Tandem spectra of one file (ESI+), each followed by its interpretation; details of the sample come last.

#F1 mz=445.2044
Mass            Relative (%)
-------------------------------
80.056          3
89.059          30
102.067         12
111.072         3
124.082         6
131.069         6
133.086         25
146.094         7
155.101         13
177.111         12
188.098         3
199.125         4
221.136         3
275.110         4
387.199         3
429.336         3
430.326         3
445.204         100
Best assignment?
By mass alone: 89.059 C4H9O2+. Possible markers: 89.059 (polyethylene glycol unit). tR 3.8 min.

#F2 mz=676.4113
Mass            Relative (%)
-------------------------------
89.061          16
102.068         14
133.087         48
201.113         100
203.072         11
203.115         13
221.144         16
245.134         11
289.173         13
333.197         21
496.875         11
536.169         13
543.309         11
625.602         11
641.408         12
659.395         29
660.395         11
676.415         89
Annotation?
Not annotated. tR 3.9 min.

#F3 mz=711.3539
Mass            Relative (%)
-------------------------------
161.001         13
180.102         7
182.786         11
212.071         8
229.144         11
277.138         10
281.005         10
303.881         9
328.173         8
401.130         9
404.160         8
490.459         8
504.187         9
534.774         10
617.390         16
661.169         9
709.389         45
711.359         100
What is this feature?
No annotation. tR 4.1 min.

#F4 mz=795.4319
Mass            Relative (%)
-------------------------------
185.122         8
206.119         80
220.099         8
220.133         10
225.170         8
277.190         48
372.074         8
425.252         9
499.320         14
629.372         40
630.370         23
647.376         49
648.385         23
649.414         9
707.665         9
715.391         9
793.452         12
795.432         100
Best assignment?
Ion C46H59N4O8+, likely [M+H]+ of C46H58N4O8; structure open. A better scan would help confirm this. Confidence 0.76. tR 4.1 min.
Structure candidates for C46H58N4O8 [M+H]+, most likely first: O=C(CCc1ccc(O)cc1)NCCCN(CCCCN(CCCNC(=O)CCc1ccc(O)cc1)C(=O)CCc1ccc(O)cc1)C(=O)CCc1ccc(O)cc1 0.38; not listed 0.62
Assigned peaks: 220.133 C13H18NO2+; 225.170 C11H21N4O+; 277.190 C16H25N2O2+; 499.320 C34H43O3+; 648.385 C39H54NO7+ (loss of C7H5N3O); 715.391 C42H55N2O8+ (loss of C4H4N2); 795.432 C46H59N4O8+ precursor

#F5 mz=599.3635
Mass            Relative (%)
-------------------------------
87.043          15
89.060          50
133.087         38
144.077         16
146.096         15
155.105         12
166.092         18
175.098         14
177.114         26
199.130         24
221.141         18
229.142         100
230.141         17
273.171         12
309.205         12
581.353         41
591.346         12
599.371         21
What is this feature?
Tentatively HO-PEG14-OH, OCCOCCOCCOCCOCCOCCOCCOCCOCCOCCOCCOCCOCCOCCO or a related isomer (C28H58O15, [M+H-2H2O]+). Confidence 0.58. tR 4.2 min.
Structure candidates for C28H58O15 [M+H-2H2O]+, most likely first: HO-PEG14-OH, OCCOCCOCCOCCOCCOCCOCCOCCOCCOCCOCCOCCOCCOCCO 0.20; not listed 0.80
Assigned peaks: 87.043 C4H7O2+; 89.060 C4H9O2+; 155.105 C9H15O2+; 229.142 C12H21O4+; 309.205 C18H29O4+; 581.353 C28H53O12+ (loss of H2O)

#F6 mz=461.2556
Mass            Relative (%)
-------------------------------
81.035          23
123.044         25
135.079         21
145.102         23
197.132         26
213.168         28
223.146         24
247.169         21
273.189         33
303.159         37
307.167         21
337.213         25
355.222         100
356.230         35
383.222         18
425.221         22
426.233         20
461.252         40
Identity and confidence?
Best ion formula, uncertain: C26H37O7+. A better scan would help confirm this. Some main peaks are unassigned, so the spectrum may be mixed. tR 4.4 min.

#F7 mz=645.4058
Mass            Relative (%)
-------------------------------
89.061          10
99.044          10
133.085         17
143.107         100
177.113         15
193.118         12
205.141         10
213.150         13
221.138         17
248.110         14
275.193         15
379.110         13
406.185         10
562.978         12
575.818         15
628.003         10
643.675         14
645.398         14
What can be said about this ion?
Composition C30H61O14+; not identified further. A better scan would help confirm this. Confidence 0.94. tR 4.5 min.
Assigned peaks: 99.044 C5H7O2+; 143.107 C8H15O2+; 221.138 C10H21O5+; 379.110 C11H23O14+; 645.398 C30H61O14+ precursor

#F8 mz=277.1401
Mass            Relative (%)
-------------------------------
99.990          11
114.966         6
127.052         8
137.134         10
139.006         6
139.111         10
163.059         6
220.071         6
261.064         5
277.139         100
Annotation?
Best ion formula, uncertain: C14H22NaO4+. Another ion of the same compound would help confirm this. tR 4.6 min.

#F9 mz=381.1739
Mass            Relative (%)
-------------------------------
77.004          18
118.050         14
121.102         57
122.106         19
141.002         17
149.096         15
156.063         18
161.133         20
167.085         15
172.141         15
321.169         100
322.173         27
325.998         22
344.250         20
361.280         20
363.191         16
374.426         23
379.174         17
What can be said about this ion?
By mass alone: 161.133 C12H17+, 121.102 C9H13+, 118.050 C4H8NO3+. tR 4.7 min.

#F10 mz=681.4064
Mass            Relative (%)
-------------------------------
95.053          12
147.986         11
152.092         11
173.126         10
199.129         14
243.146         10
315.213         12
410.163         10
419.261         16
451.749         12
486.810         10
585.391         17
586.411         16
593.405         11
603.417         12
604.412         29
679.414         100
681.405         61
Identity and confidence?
No annotation. tR 4.8 min.

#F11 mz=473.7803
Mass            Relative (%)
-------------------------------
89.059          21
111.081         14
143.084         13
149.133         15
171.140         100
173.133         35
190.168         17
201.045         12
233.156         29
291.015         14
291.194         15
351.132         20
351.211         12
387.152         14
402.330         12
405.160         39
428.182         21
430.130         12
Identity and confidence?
By mass alone: 111.081 C7H11O+, 89.059 C4H9O2+. Possible markers: 89.059 (polyethylene glycol unit). tR 5.2 min.

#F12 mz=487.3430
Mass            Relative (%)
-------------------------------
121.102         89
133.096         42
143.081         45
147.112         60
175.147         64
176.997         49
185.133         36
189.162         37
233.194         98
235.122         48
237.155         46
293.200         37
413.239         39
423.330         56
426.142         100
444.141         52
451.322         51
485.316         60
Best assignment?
Best ion formula, uncertain: C30H47O5+. Some main peaks are unassigned, so the spectrum may be mixed. tR 5.4 min.

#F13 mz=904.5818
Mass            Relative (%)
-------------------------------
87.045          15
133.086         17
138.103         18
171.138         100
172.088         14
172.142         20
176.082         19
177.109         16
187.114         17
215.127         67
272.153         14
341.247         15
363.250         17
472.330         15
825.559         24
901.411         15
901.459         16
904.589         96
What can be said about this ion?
By mass alone: 171.138 C10H19O2+. tR 5.8 min.

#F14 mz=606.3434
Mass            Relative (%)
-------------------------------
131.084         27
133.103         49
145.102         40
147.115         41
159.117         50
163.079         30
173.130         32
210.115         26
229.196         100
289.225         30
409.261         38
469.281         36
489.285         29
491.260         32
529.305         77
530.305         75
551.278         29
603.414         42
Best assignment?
By mass alone: 159.117 C12H15+, 145.102 C11H13+. tR 6.0 min.

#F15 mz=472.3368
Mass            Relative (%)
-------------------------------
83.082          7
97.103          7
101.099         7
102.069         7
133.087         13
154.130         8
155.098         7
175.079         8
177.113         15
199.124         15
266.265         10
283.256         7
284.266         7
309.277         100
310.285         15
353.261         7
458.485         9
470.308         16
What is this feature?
Mass differences fit C6H10O5 to 310.285. tR 7.5 min.

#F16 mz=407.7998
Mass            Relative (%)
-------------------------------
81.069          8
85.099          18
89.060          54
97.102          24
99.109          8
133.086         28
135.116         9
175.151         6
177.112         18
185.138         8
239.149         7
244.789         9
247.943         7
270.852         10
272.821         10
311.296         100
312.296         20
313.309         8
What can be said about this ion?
By mass alone: 97.102 C7H13+, 89.060 C4H9O2+, 81.069 C6H9+. Possible markers: 89.060 (polyethylene glycol unit). tR 8.0 min.

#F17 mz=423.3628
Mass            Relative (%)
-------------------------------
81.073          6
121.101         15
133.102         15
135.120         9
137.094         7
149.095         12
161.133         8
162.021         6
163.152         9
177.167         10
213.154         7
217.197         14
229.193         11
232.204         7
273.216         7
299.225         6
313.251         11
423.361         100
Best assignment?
Best ion formula, uncertain: C30H47O+. tR 8.1 min.

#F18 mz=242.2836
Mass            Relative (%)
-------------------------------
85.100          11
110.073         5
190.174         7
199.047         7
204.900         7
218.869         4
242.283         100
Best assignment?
Composition C16H36N+; not identified further. tR 8.2 min.

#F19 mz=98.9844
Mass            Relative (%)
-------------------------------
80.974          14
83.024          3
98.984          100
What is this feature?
Ion CH4ClO3+, likely [M+H]+ of CH3ClO3; structure open. A better scan would help confirm this. Confidence 0.73. tR 8.8 min.
Structure candidates for CH3ClO3 [M+H]+, most likely first: chloromethanetriol, OC(O)(O)Cl 0.20; not listed 0.80
Assigned peaks: 80.974 CH2ClO2+ (loss of H2O); 98.984 CH4ClO3+ precursor

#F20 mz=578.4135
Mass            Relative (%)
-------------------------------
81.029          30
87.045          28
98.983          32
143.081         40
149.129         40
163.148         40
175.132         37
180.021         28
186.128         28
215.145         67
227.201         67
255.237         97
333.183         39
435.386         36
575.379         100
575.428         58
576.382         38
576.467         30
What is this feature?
By mass alone: 163.148 C12H19+, 143.081 C6H11N2O2+. tR 9.0 min.

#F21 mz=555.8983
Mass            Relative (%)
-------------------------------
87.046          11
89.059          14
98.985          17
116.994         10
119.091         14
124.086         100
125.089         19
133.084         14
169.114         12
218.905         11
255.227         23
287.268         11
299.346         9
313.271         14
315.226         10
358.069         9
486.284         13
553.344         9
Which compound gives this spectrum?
By mass alone: 124.086 C6H10N3+, 89.059 C4H9O2+. tR 9.1 min.

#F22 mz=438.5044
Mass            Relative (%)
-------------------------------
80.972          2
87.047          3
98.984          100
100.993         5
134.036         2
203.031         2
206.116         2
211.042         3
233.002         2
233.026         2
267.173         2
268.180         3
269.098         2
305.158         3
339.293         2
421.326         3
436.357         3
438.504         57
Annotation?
Reads as inorganic or metal-containing ion. Confidence 0.80. tR 9.8 min.

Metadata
Source: Homo sapiens
Instrument: maXis impact HD
Preparation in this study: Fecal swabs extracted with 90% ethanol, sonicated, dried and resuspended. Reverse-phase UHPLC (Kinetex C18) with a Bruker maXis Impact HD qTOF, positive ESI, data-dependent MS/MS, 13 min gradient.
Material: stool (fecal swab)
Method: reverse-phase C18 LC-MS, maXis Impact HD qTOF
Extract: 90% ethanol-water
Data set: American Gut Phase 1 - Metabolomics
